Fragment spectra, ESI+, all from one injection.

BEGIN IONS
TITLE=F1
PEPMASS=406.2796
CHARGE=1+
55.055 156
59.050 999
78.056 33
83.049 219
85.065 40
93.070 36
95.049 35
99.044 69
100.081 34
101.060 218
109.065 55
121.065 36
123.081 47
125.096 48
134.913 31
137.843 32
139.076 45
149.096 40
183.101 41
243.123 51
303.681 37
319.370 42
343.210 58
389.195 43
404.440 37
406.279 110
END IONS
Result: Likely formula C20H36O7 ([M+NH4]+, ion C20H40NO7+). Confidence 0.77. Eluted at 2.7 min.
Fragment ions: m/z 406.279 precursor | m/z 343.210 C18H31O6+ | m/z 183.101 C10H15O3+ | m/z 139.076 C8H11O2+ | m/z 125.096 C8H13O+ | m/z 123.081 C8H11O+ | m/z 109.065 C7H9O+ | m/z 101.060 C5H9O2+ | m/z 99.044 C5H7O2+ | m/z 83.049 C5H7O+ | m/z 59.050 C3H7O+ | m/z 55.055 C4H7+

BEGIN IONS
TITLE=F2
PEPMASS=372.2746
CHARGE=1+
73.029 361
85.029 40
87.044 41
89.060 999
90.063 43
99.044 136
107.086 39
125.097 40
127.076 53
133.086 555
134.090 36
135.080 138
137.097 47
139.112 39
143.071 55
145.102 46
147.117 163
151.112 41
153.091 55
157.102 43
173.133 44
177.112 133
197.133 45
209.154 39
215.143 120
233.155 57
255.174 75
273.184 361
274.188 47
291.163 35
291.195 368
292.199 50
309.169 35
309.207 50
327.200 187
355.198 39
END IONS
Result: Tentative composition C20H38NO5+. Confidence 0.59. Eluted at 2.7 min.
Fragment ions: m/z 309.207 C18H29O4+ | m/z 291.195 C18H27O3+ | m/z 273.184 C18H25O2+ | m/z 255.174 C18H23O+ | m/z 197.133 C15H17+ | m/z 173.133 C13H17+ | m/z 157.102 C12H13+ | m/z 153.091 C9H13O2+ | m/z 151.112 C10H15O+ | m/z 147.117 C11H15+ | m/z 145.102 C11H13+ | m/z 143.071 C7H11O3+ | m/z 137.097 C9H13O+ | m/z 135.080 C9H11O+ | m/z 127.076 C7H11O2+ | m/z 99.044 C5H7O2+ | m/z 87.044 C4H7O2+ | m/z 85.029 C4H5O2+ | m/z 73.029 C3H5O2+

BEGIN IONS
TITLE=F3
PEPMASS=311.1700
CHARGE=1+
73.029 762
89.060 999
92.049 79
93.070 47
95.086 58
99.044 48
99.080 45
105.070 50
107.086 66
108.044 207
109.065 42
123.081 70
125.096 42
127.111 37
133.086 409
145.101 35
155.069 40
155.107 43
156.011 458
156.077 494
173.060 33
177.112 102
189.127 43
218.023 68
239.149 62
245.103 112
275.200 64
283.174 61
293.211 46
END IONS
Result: [M+H]+ of C13H26O8; best candidate, uncertain: O=COCCOCCOCCOCCOCCOCCO. A better scan would help confirm this. Confidence 0.54. Eluted at 2.7 min.
Fragment ions: m/z 283.174 C12H27O7+ | m/z 245.103 C11H17O6+ | m/z 239.149 C10H23O6+ | m/z 177.112 C8H17O4+ | m/z 155.107 C9H15O2+ | m/z 133.086 C6H13O3+ | m/z 125.096 C8H13O+ | m/z 123.081 C8H11O+ | m/z 109.065 C7H9O+ | m/z 107.086 C8H11+ | m/z 105.070 C8H9+ | m/z 99.080 C6H11O+ | m/z 99.044 C5H7O2+ | m/z 95.086 C7H11+ | m/z 93.070 C7H9+ | m/z 89.060 C4H9O2+ | m/z 73.029 C3H5O2+
Ranked candidates for C13H26O8 [M+H]+: O=COCCOCCOCCOCCOCCOCCO 54% | other 46%

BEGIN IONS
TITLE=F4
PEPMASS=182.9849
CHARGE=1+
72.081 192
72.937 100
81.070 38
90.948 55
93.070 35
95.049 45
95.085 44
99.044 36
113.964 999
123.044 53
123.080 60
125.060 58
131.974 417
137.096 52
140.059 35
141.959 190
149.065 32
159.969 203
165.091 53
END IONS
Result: Likely iron adduct ion: FeC5H7N2O2+. A better scan would help confirm this. Confidence 0.80. Eluted at 2.6 min.

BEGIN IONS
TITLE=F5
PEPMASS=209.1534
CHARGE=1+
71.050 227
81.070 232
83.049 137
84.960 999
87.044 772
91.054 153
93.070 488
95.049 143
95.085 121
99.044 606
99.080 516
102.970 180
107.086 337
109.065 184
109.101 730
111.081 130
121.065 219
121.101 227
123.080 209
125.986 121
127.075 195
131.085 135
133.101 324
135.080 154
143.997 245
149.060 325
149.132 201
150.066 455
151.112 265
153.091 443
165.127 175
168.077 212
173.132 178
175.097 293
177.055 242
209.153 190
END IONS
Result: Likely formula C13H20O2 ([M+H]+, ion C13H21O2+). Confidence 0.77. Eluted at 2.6 min.
Fragment ions: m/z 209.153 precursor | m/z 173.132 C13H17+ | m/z 165.127 C11H17O+ | m/z 153.091 C9H13O2+ | m/z 151.112 C10H15O+ | m/z 149.132 C11H17+ | m/z 135.080 C9H11O+ | m/z 133.101 C10H13+ | m/z 131.085 C10H11+ | m/z 127.075 C7H11O2+ | m/z 123.080 C8H11O+ | m/z 121.101 C9H13+ | m/z 121.065 C8H9O+ | m/z 111.081 C7H11O+ | m/z 109.101 C8H13+ | m/z 109.065 C7H9O+ | m/z 107.086 C8H11+ | m/z 99.080 C6H11O+ | m/z 99.044 C5H7O2+ | m/z 95.085 C7H11+ | m/z 95.049 C6H7O+ | m/z 93.070 C7H9+ | m/z 91.054 C7H7+ | m/z 87.044 C4H7O2+ | m/z 83.049 C5H7O+ | m/z 81.070 C6H9+ | m/z 71.050 C4H7O+
Ranked candidates for C13H20O2 [M+H]+: CC(=O)C=CC12OC1(C)CCCC2(C)C 5% | CC(=O)C=CC1C(C)=CC(O)CC1(C)C 5% | other 90%

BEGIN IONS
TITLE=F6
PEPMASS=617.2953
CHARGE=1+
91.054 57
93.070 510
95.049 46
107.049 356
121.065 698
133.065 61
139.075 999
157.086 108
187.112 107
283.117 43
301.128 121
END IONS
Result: Tentative composition C33H45O11+. Confidence 0.79. Eluted at 2.7 min.
Fragment ions: m/z 301.128 C14H21O7+ | m/z 283.117 C14H19O6+ | m/z 187.112 C13H15O+ | m/z 157.086 C8H13O3+ | m/z 139.075 C8H11O2+ | m/z 133.065 C9H9O+ | m/z 121.065 C8H9O+ | m/z 107.049 C7H7O+ | m/z 95.049 C6H7O+ | m/z 93.070 C7H9+ | m/z 91.054 C7H7+

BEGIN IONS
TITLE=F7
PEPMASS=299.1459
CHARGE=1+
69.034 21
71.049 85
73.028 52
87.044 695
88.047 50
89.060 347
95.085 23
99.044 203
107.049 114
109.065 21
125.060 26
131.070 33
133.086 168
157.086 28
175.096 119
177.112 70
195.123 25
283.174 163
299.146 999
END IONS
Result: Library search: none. No formula scored well. Small ions: 89.060 C4H9O2+, 87.044 C4H7O2+, 73.028 C3H5O2+, 71.049 C4H7O+. Eluted at 2.7 min.

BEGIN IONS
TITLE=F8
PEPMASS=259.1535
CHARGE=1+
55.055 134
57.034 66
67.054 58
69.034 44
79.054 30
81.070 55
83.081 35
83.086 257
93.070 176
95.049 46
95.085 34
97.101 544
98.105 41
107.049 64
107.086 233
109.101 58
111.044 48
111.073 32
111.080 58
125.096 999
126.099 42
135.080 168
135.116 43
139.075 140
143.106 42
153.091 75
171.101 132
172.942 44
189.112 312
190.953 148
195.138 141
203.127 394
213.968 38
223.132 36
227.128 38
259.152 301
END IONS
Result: Likely formula C13H22O5 ([M+H]+, ion C13H23O5+). Confidence 0.84. Eluted at 2.7 min.
Fragment ions: m/z 259.152 precursor | m/z 203.127 C10H19O4+ | m/z 195.138 C12H19O2+ | m/z 189.112 C9H17O4+ | m/z 171.101 C9H15O3+ | m/z 153.091 C9H13O2+ | m/z 143.106 C8H15O2+ | m/z 139.075 C8H11O2+ | m/z 135.116 C10H15+ | m/z 135.080 C9H11O+ | m/z 125.096 C8H13O+ | m/z 111.080 C7H11O+ | m/z 111.044 C6H7O2+ | m/z 109.101 C8H13+ | m/z 107.086 C8H11+ | m/z 107.049 C7H7O+ | m/z 97.101 C7H13+ | m/z 95.049 C6H7O+ | m/z 93.070 C7H9+ | m/z 83.086 C6H11+ | m/z 81.070 C6H9+ | m/z 69.034 C4H5O+ | m/z 67.054 C5H7+ | m/z 57.034 C3H5O+ | m/z 55.055 C4H7+
Ranked candidates for C13H22O5 [M+H]+: COC(=O)CCCCCCCC(=O)OCC1CO1 (in silico) 5% | 9-[(3-methyloxiran-2-yl)methoxy]-9-oxononanoic acid, CC1OC1COC(=O)CCCCCCCC(=O)O 4% | 10-(oxiran-2-ylmethoxy)-10-oxodecanoic acid, O=C(O)CCCCCCCCC(=O)OCC1CO1 3% | other 88%

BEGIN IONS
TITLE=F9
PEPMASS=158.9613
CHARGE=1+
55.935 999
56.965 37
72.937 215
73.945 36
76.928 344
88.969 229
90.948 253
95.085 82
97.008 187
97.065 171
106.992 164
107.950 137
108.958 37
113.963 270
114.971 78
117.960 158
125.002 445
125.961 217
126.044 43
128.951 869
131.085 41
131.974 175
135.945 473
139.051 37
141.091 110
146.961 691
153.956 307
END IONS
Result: Likely inorganic or metal-containing ion. Confidence 0.80. Eluted at 2.7 min.

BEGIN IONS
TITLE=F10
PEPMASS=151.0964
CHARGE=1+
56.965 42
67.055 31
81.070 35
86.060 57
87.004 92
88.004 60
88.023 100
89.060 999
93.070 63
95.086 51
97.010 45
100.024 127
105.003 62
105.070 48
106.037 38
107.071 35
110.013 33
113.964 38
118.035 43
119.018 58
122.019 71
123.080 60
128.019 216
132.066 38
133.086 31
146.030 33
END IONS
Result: Tentatively Triethylene glycol, OCCOCCOCCO or a related isomer (C6H14O4, [M+H]+). Class: Organooxygen compounds. Confidence 0.52. Eluted at 2.7 min.
Fragment ions: m/z 89.060 C4H9O2+
Ranked candidates for C6H14O4 [M+H]+: Triethylene glycol, OCCOCCOCCO 45% | other 55%

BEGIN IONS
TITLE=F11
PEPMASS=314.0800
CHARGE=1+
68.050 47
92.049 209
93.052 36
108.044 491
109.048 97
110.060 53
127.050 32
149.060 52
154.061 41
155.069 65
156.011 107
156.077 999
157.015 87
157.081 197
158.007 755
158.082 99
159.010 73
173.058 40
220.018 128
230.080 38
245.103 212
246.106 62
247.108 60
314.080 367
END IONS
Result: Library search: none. No formula scored well. Small ions: 158.082 C7H12NO3+, 92.049 C6H6N+. Eluted at 2.6 min.

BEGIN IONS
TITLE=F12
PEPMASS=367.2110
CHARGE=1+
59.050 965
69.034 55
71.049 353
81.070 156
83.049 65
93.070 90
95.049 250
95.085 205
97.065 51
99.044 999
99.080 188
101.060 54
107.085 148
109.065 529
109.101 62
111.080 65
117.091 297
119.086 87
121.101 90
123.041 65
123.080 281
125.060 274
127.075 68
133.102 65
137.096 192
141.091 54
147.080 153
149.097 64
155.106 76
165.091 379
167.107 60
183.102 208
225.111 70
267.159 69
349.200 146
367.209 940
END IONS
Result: Ion formula C20H31O6+; adduct and structure open. A better scan would help confirm this. Confidence 0.94. Eluted at 2.7 min.
Fragment ions: m/z 367.209 precursor | m/z 349.200 C20H29O5+ | m/z 267.159 C15H23O4+ | m/z 183.102 C10H15O3+ | m/z 167.107 C10H15O2+ | m/z 165.091 C10H13O2+ | m/z 155.106 C9H15O2+ | m/z 149.097 C10H13O+ | m/z 147.080 C10H11O+ | m/z 141.091 C8H13O2+ | m/z 137.096 C9H13O+ | m/z 133.102 C10H13+ | m/z 127.075 C7H11O2+ | m/z 125.060 C7H9O2+ | m/z 123.080 C8H11O+ | m/z 121.101 C9H13+ | m/z 119.086 C9H11+ | m/z 117.091 C6H13O2+ | m/z 111.080 C7H11O+ | m/z 109.101 C8H13+ | m/z 109.065 C7H9O+ | m/z 107.085 C8H11+ | m/z 101.060 C5H9O2+ | m/z 99.080 C6H11O+ | m/z 99.044 C5H7O2+ | m/z 97.065 C6H9O+ | m/z 95.085 C7H11+ | m/z 95.049 C6H7O+ | m/z 93.070 C7H9+ | m/z 83.049 C5H7O+ | m/z 81.070 C6H9+ | m/z 71.049 C4H7O+ | m/z 69.034 C4H5O+ | m/z 59.050 C3H7O+

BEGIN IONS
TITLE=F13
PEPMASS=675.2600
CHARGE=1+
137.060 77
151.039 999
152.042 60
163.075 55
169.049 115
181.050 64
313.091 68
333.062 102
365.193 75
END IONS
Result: Tentatively COc1cc(CC(CO)C(CO)Cc2ccc(OC3OC(COC(=O)c4ccc(O)c(OC)c4)C(O)C(O)C3O)c(OC)c2)ccc1O or a related isomer (C34H42O14, [M+H]+). Class: Lignan glycosides. Confidence 0.52. Eluted at 2.6 min.
Fragment ions: m/z 333.062 C16H13O8+ | m/z 313.091 C14H17O8+ | m/z 181.050 C9H9O4+ | m/z 169.049 C8H9O4+ | m/z 163.075 C10H11O2+ | m/z 151.039 C8H7O3+ | m/z 137.060 C8H9O2+
Ranked candidates for C34H42O14 [M+H]+: COc1cc(CC(CO)C(CO)Cc2ccc(OC3OC(COC(=O)c4ccc(O)c(OC)c4)C(O)C(O)C3O)c(OC)c2)ccc1O 41% | other 59%

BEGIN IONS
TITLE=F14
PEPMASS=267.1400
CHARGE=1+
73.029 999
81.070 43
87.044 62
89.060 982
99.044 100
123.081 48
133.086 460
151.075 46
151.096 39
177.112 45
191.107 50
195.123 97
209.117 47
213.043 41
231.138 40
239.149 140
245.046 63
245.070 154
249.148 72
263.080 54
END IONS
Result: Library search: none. No formula scored well. Small ions: 89.060 C4H9O2+, 87.044 C4H7O2+, 73.029 C3H5O2+. Eluted at 2.6 min.

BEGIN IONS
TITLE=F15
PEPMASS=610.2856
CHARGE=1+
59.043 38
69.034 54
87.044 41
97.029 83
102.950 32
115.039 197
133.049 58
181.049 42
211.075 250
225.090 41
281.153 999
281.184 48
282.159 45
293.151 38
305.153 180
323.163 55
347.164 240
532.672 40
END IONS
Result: Tentatively Aceroside III, OCC1(O)COC(OCC2OC(OC3CCCCc4ccc(O)c(c4)Oc4ccc(cc4)CC3)C(O)C(O)C2O)C1O or a related isomer (C30H40O12, [M+NH4]+). Confidence 0.52. Eluted at 2.7 min.
Fragment ions: m/z 323.163 C21H23O3+ | m/z 305.153 C21H21O2+ | m/z 281.153 C19H21O2+ | m/z 225.090 C15H13O2+ | m/z 211.075 C14H11O2+ | m/z 181.049 C9H9O4+ | m/z 133.049 C5H9O4+ | m/z 115.039 C5H7O3+ | m/z 97.029 C5H5O2+ | m/z 87.044 C4H7O2+ | m/z 69.034 C4H5O+
Ranked candidates for C30H40O12 [M+NH4]+: Aceroside III, OCC1(O)COC(OCC2OC(OC3CCCCc4ccc(O)c(c4)Oc4ccc(cc4)CC3)C(O)C(O)C2O)C1O 34% | OCC1(O)COC(OCC2OC(OC3CCCCc4ccc(O)c(c4)Oc4cccc(c4)CC3)C(O)C(O)C2O)C1O 13% | other 53%

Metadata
Source given for the study: environmental samples
MS platform: Q Exactive
Preparation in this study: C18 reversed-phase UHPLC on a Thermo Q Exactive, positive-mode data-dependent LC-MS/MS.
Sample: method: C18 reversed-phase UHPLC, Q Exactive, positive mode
Project: EMP 500 Metabolomics
Repository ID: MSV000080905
